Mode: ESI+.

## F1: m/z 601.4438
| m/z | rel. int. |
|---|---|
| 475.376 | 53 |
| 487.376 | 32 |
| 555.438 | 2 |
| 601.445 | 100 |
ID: Tentative composition C35H62NaO6+. Observed at 13.9 min.
Peak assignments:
  555.438 = C34H60NaO4+ (loss of CH2O2)
  601.445 = precursor

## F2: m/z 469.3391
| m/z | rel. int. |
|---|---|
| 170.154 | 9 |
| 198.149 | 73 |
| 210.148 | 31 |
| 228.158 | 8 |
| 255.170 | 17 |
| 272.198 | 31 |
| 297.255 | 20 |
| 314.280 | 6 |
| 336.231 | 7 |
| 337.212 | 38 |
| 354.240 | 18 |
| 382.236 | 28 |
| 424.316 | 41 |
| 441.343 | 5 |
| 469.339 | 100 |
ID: Ion C24H45N4O5+, likely [M+H]+ of C24H44N4O5; structure open. Likely class: Carboxylic acids and derivatives. Observed at 5.3 min.
Peak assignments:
  170.154 = C10H20NO+
  198.149 = C11H20NO2+
  210.148 = C12H20NO2+
  228.158 = C12H22NO3+
  255.170 = C13H23N2O3+
  272.198 = C13H26N3O3+
  314.280 = C17H36N3O2+
  336.231 = C23H30NO+
  337.212 = C18H29N2O4+
  424.316 = C23H42N3O4+ (loss of CH3NO)
  441.343 = C23H45N4O4+ (loss of CO)
  469.339 = precursor

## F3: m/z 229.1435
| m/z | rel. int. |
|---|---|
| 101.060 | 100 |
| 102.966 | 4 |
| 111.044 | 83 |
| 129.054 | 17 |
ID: Ion C12H21O4+, likely [M+H]+ of C12H20O4; structure open. Observed at 5.6 min.
Peak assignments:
  101.060 = C5H9O2+
  111.044 = C6H7O2+
  129.054 = C6H9O3+
Candidates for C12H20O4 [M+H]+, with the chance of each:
  0.36 1,8-dioxacyclotetradecane-2,7-dione, O=C1CCCCC(=O)OCCCCCCO1
  0.06 C=CCCCCOC(=O)CCCCC(=O)O (in silico)
  0.03 6-cyclohexyloxy-6-oxohexanoic acid, O=C(O)CCCCC(=O)OC1CCCCC1
  0.55 not listed

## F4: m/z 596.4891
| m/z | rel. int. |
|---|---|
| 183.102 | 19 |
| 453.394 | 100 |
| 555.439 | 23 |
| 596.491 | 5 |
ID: Candidate ion formulas, none certain: C35H66NO6+ (score 0.77, explains 72%). If C35H66NO6+: fragment formulas: 453.394 C28H53O4+, 183.102 C10H15O3+. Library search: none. Observed at 14.0 min.

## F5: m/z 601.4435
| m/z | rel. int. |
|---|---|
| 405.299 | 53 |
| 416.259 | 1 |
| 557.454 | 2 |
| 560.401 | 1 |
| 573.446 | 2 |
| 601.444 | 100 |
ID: Tentative composition C35H62NaO6+. Observed at 11.9 min.

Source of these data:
MS platform: Shimadzu 9030 QTOF mass spectrometer
Time: 5 days
Medium: minimal medium agar with 1% glycerol, 0.5% mannitol, 25 mM TES
Treatment: catechol
Dose: 100 µM
Run type: medium control
Project: Dataset Creation from GNPS Molcular Networking
Repository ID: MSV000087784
